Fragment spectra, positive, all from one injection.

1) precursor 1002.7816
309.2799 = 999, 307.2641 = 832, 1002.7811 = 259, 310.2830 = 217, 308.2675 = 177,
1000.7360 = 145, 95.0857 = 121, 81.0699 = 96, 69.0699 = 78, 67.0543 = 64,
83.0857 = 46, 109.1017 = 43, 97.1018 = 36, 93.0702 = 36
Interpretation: Small ions: 95.0857 C7H11+, 81.0699 C6H9+, 69.0699 C5H9+, 67.0543 C5H7+. Retention 1457 s.

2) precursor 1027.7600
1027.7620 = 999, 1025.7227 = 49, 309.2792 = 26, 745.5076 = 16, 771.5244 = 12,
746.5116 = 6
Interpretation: Tentative composition C56H108NaO14+. This ion alone may not settle the call. Retention 1516 s.
Peak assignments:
- 309.2792: C20H37O2+
- 771.5244: C40H76NaO12+
- 1027.7620: precursor

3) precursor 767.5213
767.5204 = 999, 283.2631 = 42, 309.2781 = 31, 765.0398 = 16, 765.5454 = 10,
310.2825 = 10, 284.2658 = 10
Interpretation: [M+Na]+ of C41H77O9P; a weak lead is CCCCCCCCC=CCCCCCCCC(=O)OCC(COP(=O)(O)OCCO)OC(=O)CCCCCCCC=CCCCCCCCC or something close to it. This scan alone may not settle the call. Retention 1625 s.
Structure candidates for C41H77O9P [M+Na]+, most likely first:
- CCCCCCCCC=CCCCCCCCC(=O)OCC(COP(=O)(O)OCCO)OC(=O)CCCCCCCC=CCCCCCCCC 0.63
- not listed 0.37
Peak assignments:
- 283.2631: C18H35O2+
- 767.5204: precursor

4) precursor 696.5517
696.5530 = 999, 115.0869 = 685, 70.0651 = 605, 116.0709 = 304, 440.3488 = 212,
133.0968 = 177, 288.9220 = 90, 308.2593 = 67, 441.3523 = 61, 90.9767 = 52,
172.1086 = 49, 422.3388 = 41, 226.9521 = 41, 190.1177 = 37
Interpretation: Small ions: 133.0968 C5H13N2O2+, 116.0709 C5H10NO2+, 115.0869 C5H11N2O+, 70.0651 C4H8N+. Commonly read as 70.0651 (proline immonium), though other structures fit. Retention 1645 s.

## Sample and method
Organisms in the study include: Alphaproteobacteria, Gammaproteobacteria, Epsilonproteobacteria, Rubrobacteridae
MS platform: maXis
Preparation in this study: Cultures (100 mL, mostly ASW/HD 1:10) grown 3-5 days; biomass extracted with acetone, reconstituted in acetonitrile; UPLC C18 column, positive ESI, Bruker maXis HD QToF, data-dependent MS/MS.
Material: bacterial cells
Extract: acetone extract of biomass
Method: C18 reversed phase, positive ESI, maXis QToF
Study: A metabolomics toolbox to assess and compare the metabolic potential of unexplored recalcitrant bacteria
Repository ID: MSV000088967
